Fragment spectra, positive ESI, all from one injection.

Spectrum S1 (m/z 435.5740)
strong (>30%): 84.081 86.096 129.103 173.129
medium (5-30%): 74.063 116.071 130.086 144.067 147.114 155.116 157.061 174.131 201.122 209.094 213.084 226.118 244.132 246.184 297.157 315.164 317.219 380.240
By mass alone: 144.067 C6H10NO3+, 116.071 C5H10NO2+, 86.096 C5H12N+, 84.081 C5H10N+. Often a marker: 86.096 (leucine or isoleucine immonium), 84.081 (lysine or pipecolate immonium); isomers are possible. No confident formula. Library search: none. Observed at 2.9 min.

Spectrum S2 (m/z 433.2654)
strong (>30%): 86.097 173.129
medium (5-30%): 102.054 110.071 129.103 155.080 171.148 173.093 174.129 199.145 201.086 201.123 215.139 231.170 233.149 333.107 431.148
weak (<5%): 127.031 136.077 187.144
C19H37N4O7+; most likely C19H36N4O7 as [M+H]+. No structure assigned. Likely class: Polypeptides. This scan alone may not settle the call. (p = 0.90). Observed at 3.0 min.
Peaks: 86.097 C5H12N+; 110.071 C5H8N3+; 129.103 C6H13N2O+; 136.077 C8H10NO+; 173.093 C7H13N2O3+; 173.129 C8H17N2O2+; 199.145 C10H19N2O2+; 201.086 C8H13N2O4+; 201.123 C9H17N2O3+; 215.139 C10H19N2O3+; 231.170 C11H23N2O3+; 233.149 C10H21N2O4+

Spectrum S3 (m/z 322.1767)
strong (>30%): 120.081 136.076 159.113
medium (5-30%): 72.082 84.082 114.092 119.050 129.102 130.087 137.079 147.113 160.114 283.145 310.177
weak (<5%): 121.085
Tentative composition C16H24N3O4+. (p = 0.67). Observed at 3.1 min.
Peaks: 72.082 C4H10N+; 84.082 C5H10N+; 114.092 C6H12NO+; 119.050 C8H7O+; 120.081 C8H10N+; 129.102 C6H13N2O+; 130.087 C6H12NO2+; 136.076 C8H10NO+; 147.113 C6H15N2O2+; 159.113 C7H15N2O2+

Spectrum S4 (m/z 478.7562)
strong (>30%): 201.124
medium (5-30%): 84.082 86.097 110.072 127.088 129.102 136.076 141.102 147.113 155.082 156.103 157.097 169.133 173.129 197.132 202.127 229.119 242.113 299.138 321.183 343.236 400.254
By mass alone: 147.113 C6H15N2O2+, 86.097 C5H12N+, 84.082 C5H10N+. No confident formula. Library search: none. Observed at 3.1 min.

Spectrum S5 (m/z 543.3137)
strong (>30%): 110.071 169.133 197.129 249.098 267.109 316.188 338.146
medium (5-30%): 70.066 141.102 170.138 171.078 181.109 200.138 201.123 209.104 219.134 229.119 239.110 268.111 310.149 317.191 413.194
By mass alone: 70.066 C4H8N+. No confident formula. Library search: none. Observed at 3.2 min.

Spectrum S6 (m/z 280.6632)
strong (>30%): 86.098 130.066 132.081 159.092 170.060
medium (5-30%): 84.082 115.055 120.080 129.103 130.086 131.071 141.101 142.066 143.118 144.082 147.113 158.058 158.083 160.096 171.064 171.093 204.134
No confident formula. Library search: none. Observed at 3.3 min.

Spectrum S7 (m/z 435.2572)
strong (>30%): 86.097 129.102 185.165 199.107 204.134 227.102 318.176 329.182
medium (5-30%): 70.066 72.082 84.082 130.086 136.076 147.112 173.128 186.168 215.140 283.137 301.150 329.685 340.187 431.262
By mass alone: 86.097 C5H12N+, 84.082 C5H10N+, 72.082 C4H10N+, 70.066 C4H8N+. Often a marker: 86.097 (leucine or isoleucine immonium), 84.082 (lysine or pipecolate immonium), 70.066 (proline immonium); isomers are possible. No confident formula. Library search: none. Observed at 3.4 min.

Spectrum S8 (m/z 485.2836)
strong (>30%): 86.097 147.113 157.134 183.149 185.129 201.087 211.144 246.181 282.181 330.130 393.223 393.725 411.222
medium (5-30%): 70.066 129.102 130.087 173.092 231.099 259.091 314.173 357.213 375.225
By mass alone: 147.113 C6H15N2O2+, 86.097 C5H12N+, 70.066 C4H8N+. Often a marker: 86.097 (leucine or isoleucine immonium), 70.066 (proline immonium); isomers are possible. No confident formula. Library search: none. Observed at 3.5 min.

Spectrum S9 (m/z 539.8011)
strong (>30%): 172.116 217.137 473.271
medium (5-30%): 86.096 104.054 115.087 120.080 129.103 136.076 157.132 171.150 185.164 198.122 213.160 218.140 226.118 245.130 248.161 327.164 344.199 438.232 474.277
By mass alone: 115.087 C5H11N2O+, 86.096 C5H12N+. No confident formula. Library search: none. Observed at 3.7 min.

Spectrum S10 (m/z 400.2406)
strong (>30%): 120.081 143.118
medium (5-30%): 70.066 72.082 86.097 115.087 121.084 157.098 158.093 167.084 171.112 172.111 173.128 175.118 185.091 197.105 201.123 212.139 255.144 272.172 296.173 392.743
By mass alone: 115.087 C5H11N2O+, 86.097 C5H12N+, 72.082 C4H10N+, 70.066 C4H8N+. No confident formula. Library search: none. Observed at 3.8 min.

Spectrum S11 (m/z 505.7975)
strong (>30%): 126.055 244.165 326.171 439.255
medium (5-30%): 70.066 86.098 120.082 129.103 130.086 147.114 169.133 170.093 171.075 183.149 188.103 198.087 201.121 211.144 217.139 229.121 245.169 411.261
By mass alone: 120.082 C8H10N+, 86.098 C5H12N+, 70.066 C4H8N+. Often a marker: 120.082 (phenylalanine immonium), 86.098 (leucine or isoleucine immonium), 70.066 (proline immonium); isomers are possible. No confident formula. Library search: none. Observed at 3.9 min.

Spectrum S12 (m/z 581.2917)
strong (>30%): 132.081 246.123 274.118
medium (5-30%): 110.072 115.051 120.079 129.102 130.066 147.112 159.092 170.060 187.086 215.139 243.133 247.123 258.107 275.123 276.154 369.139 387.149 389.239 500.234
No confident formula. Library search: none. Observed at 4.0 min.

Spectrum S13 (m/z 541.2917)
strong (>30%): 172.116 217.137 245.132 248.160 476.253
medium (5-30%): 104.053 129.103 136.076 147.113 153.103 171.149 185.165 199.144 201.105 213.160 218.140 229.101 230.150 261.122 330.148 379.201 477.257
By mass alone: 147.113 C6H15N2O2+. No confident formula. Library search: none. Observed at 4.0 min.

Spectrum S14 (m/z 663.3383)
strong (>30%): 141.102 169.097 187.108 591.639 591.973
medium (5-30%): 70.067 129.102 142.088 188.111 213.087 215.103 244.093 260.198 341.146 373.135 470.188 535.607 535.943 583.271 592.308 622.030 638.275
By mass alone: 70.067 C4H8N+. No confident formula. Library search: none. Observed at 4.0 min.

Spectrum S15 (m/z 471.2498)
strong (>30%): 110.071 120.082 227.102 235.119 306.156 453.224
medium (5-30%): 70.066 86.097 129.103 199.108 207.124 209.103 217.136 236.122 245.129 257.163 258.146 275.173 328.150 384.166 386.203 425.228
By mass alone: 120.082 C8H10N+, 86.097 C5H12N+, 70.066 C4H8N+. Often a marker: 120.082 (phenylalanine immonium), 86.097 (leucine or isoleucine immonium), 70.066 (proline immonium); isomers are possible. Ranked ion formulas (unconfirmed): C23H39N2O6S+ (91% of fragment height). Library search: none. Observed at 4.0 min.

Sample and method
Source given for the study: food metagenome
Mass spectrometer: maXis
Study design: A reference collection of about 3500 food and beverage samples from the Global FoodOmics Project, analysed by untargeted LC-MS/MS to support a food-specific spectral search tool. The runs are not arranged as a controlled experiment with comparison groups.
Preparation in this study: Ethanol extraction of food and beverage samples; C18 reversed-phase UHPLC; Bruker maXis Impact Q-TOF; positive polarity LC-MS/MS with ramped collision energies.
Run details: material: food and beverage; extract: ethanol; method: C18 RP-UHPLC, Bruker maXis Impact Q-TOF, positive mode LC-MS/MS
Dataset: Global Foodomics dataset 3500
